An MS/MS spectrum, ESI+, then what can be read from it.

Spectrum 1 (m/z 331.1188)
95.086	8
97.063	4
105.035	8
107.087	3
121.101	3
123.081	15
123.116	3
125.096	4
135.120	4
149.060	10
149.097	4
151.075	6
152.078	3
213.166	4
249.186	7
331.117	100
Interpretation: Ion formula probably C18H19O6+. Another ion of the same compound would help confirm this. tR 4.8 min.
Peaks: 331.117 = C18H19O6+ precursor; 151.075 = C9H11O2+ loss of C9H8O4; 149.097 = C10H13O+ loss of C8H6O5; 149.060 = C9H9O2+ loss of C9H10O4; 125.096 = C8H13O+; 123.081 = C8H11O+; 121.101 = C9H13+; 107.087 = C8H11+; 105.035 = C7H5O+; 97.063 = C6H9O+; 95.086 = C7H11+

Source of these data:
Organism or sample type: Homo sapiens
MS platform: maXis
Preparation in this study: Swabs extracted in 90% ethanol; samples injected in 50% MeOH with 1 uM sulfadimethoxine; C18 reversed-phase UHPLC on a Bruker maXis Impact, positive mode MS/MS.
Sample metadata: method: C18 RP-UHPLC, positive, Bruker maXis Impact; material: rectal swab; treatment: after probiotic supplement; clinical group: pregnant
Data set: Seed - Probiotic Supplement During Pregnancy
Keywords: vaginal swabs, rectal swabs, urine, probiotic, pregnant
